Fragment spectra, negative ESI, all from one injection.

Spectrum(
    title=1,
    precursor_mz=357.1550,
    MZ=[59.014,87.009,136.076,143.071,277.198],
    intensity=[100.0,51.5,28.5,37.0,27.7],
    assignment=["C2H3O2-","C3H3O3-","","C7H11O3-",""]
)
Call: Best ion formula, uncertain: C17H25O8-. The spectrum may be mixed. Retention 6.4 min. Collision energy 30.

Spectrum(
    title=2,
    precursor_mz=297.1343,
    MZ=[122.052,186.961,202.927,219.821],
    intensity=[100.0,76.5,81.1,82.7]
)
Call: Best ion formula, uncertain: C15H21O6-. This scan alone may not settle the call. The spectrum may be mixed. Retention 6.4 min. Collision energy 30.

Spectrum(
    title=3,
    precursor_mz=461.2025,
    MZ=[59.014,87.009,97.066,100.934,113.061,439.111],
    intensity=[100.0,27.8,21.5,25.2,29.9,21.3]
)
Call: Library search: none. No confident formula. The spectrum may be mixed. Retention 6.4 min. Collision energy 30.

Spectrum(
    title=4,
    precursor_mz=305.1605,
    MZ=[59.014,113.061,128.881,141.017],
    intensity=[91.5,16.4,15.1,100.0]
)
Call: Best ion formula, uncertain: C14H25O7-. This scan alone may not settle the call. The spectrum may be mixed. Retention 6.4 min. Collision energy 30.

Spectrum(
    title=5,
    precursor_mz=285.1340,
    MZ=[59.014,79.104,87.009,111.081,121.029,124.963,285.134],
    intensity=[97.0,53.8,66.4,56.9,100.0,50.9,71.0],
    assignment=["C2H3O2-","","C3H3O3-","C7H11O-","C7H5O2-","","precursor"]
)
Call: Best ion formula, uncertain: C14H21O6-. The spectrum may be mixed. Retention 6.4 min. Collision energy 30.

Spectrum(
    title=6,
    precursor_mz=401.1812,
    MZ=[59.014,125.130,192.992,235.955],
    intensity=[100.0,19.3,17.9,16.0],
    assignment=["C2H3O2-","","",""]
)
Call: Best ion formula, uncertain: C19H29O9-. The spectrum may be mixed. Retention 6.4 min. Collision energy 30.

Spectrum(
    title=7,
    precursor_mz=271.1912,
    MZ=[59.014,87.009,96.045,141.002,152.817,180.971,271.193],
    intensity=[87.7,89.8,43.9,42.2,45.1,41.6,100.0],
    assignment=["C2H3O2-","C3H3O3-","","","","","precursor"]
)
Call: Best ion formula, uncertain: C15H27O4-. The spectrum may be mixed. Retention 6.4 min. Collision energy 30.

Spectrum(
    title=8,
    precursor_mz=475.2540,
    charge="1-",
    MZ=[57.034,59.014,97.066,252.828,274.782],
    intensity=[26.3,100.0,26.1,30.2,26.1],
    assignment=["C3H5O-","C2H3O2-","C6H9O-","",""]
)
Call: Best ion formula, uncertain: C23H39O10-. This scan alone may not settle the call. The spectrum may be mixed. Retention 6.4 min. Collision energy 30.

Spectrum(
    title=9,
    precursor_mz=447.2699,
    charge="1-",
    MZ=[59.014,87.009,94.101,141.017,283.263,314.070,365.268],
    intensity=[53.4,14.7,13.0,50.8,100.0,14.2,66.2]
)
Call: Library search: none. No confident formula. The spectrum may be mixed. Retention 6.4 min. Collision energy 30.

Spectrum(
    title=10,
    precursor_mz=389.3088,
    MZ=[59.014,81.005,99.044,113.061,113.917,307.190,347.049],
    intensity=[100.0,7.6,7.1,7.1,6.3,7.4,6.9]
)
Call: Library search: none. Tentative formulas, best first: C22H45O3S- (score 0.23, explains 49%). The spectrum may be mixed. Retention 6.4 min. Collision energy 30.

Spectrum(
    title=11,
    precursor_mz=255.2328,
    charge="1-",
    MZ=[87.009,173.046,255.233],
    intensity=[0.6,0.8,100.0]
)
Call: Best ion formula, uncertain: C16H31O2-. This scan alone may not settle the call. Retention 6.4 min. Collision energy 30.

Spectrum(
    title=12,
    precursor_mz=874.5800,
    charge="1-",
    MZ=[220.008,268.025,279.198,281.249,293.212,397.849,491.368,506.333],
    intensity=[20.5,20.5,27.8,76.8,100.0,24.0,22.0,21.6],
    assignment=["","","C20H25N-•","C18H33O2-","C18H29O3-","","","C25H48NO9-"]
)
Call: Probably PC 36:3;O2, C44H82NO10P, as [M+CH3COO]-. This scan alone may not settle the call. Retention 6.4 min. Collision energy 30.

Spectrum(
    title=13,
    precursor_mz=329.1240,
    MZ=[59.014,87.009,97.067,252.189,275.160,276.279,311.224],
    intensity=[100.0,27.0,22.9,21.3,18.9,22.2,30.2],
    assignment=["C2H3O2-","C3H3O3-","C6H9O-","","","",""]
)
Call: Best ion formula, uncertain: C15H21O8-. This scan alone may not settle the call. The spectrum may be mixed. Retention 6.4 min. Collision energy 30.

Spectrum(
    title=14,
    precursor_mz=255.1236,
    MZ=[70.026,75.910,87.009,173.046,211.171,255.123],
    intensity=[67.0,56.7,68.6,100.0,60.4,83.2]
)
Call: Best ion formula, uncertain: C13H19O5-. This scan alone may not settle the call. The spectrum may be mixed. Retention 6.4 min. Collision energy 30.

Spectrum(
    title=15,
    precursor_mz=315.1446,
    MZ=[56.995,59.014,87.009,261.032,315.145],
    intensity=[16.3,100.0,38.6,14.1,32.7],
    assignment=["","C2H3O2-","C3H3O3-","","precursor"]
)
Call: Best ion formula, uncertain: C15H23O7-. The spectrum may be mixed. Retention 6.4 min. Collision energy 30.

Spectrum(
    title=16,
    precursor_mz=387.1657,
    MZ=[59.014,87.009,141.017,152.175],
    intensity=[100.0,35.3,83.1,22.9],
    assignment=["C2H3O2-","C3H3O3-","",""]
)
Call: Best ion formula, uncertain: C18H27O9-. The spectrum may be mixed. Retention 6.4 min. Collision energy 30.

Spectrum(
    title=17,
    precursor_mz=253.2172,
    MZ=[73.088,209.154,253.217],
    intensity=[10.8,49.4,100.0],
    assignment=["","C13H21O2- loss of C3H8","precursor"]
)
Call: Likely formula C16H30O2 ([M-H]-, ion C16H29O2-). This scan alone may not settle the call. The spectrum may be mixed. Retention 6.4 min. Collision energy 30.

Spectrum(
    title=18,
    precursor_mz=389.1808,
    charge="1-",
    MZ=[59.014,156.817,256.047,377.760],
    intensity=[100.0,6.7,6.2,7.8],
    assignment=["C2H3O2-","","",""]
)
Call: Best ion formula, uncertain: C18H29O9-. The spectrum may be mixed. Retention 6.4 min. Collision energy 30.

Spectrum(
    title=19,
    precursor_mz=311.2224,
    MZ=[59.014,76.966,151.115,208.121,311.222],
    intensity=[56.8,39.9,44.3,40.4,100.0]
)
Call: Best ion formula, uncertain: C18H31O4-. The spectrum may be mixed. Retention 6.4 min. Collision energy 30.

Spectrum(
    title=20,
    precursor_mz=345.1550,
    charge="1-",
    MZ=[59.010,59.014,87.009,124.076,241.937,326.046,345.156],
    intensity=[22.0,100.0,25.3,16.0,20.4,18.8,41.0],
    assignment=["","C2H3O2-","C3H3O3-","","","","precursor"]
)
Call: Composition C16H25O8-; not identified further. This scan alone may not settle the call. Retention 6.4 min. Collision energy 30.

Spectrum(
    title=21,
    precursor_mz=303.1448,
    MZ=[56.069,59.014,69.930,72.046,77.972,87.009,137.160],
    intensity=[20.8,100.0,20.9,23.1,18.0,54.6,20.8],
    assignment=["","C2H3O2-","","","","C3H3O3-",""]
)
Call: Composition C14H23O7-; not identified further. This scan alone may not settle the call. The spectrum may be mixed. Retention 6.4 min. Collision energy 30.

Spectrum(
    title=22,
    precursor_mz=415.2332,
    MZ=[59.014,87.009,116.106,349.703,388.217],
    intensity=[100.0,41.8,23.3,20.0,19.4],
    assignment=["C2H3O2-","C3H3O3-","","",""]
)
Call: Best ion formula, uncertain: C21H35O8-. The spectrum may be mixed. Retention 6.4 min. Collision energy 30.

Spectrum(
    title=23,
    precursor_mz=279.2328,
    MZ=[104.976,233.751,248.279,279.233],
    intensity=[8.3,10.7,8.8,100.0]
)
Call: Best ion formula, uncertain: C18H31O2-. This ion alone may not settle the call. Retention 6.4 min. Collision energy 30.

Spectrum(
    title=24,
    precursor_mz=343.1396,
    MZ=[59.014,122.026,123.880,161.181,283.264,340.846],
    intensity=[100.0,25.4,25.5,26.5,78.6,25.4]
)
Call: Best ion formula, uncertain: C16H23O8-. This scan alone may not settle the call. Some main peaks are unassigned, so the spectrum may be mixed. The spectrum may be mixed. Retention 6.4 min. Collision energy 30.

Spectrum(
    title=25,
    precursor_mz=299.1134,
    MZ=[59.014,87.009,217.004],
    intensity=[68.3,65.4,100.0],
    assignment=["C2H3O2-","C3H3O3-",""]
)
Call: Best ion formula, uncertain: C14H19O7-. This scan alone may not settle the call. The spectrum may be mixed. Retention 6.4 min. Collision energy 30.

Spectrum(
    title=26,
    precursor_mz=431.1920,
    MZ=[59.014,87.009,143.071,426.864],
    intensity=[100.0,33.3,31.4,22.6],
    assignment=["C2H3O2-","C3H3O3-","C7H11O3-",""]
)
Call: Best ion formula, uncertain: C20H31O10-. The spectrum may be mixed. Retention 6.4 min. Collision energy 30.

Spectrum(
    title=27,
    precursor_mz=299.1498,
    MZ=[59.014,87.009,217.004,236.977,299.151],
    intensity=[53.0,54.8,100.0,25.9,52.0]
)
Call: Best ion formula, uncertain: C15H23O6-. This scan alone may not settle the call. The spectrum may be mixed. Retention 6.4 min. Collision energy 30.

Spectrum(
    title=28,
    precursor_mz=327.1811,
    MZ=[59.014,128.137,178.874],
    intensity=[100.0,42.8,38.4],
    assignment=["C2H3O2-","",""]
)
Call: Best ion formula, uncertain: C17H27O6-. The spectrum may be mixed. Retention 6.4 min. Collision energy 30.

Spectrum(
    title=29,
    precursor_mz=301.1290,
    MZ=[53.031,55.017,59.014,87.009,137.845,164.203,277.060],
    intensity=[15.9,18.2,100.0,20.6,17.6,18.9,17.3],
    assignment=["","","C2H3O2-","C3H3O3-","","",""]
)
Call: Composition C14H21O7-; not identified further. This scan alone may not settle the call. The spectrum may be mixed. Retention 6.4 min. Collision energy 30.

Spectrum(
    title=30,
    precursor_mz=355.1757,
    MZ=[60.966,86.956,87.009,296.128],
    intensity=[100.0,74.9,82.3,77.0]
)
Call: Best ion formula, uncertain: C18H27O7-. The spectrum may be mixed. Retention 6.4 min. Collision energy 30.

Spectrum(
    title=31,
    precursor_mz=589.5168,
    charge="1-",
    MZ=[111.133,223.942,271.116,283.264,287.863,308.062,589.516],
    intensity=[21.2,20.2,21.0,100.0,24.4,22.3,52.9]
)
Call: Best ion formula, uncertain: C36H70NaO4-. This ion alone may not settle the call. The spectrum may be mixed. Retention 6.4 min. Collision energy 30.

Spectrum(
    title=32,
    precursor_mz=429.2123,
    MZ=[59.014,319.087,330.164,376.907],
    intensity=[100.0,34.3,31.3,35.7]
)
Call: Composition C21H33O9-; not identified further. This scan alone may not settle the call. Some main peaks are unassigned, so the spectrum may be mixed. The spectrum may be mixed. Retention 6.4 min. Collision energy 30.

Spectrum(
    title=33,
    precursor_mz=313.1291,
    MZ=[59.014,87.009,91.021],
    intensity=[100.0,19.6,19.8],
    assignment=["C2H3O2-","C3H3O3-",""]
)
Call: Composition C15H21O7-; not identified further. This scan alone may not settle the call. The spectrum may be mixed. Retention 6.4 min. Collision energy 30.

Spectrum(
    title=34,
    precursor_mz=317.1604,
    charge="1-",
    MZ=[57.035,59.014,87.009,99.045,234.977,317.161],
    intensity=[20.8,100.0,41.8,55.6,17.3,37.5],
    assignment=["C3H5O-","C2H3O2-","C3H3O3-","C5H7O2-","","precursor"]
)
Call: Best ion formula, uncertain: C15H25O7-. Retention 6.4 min. Collision energy 30.

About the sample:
Sample origin: Caenorhabditis elegans
Mass spectrometer: Thermo Orbitrap ID-X Tribrid
Sample: method: negative mode lipidomics, C18; medium: NGM plates with OP50, 51 mM NaCl; material: whole worms (day 1 adults); time: day 1 adult; genotype: osm-8(dr170) mutant; chromatography: Reversed phase; Thermo Accucore Vanquish C18+ UHPLC (100 x 2.1mm, 1.5um)
Study: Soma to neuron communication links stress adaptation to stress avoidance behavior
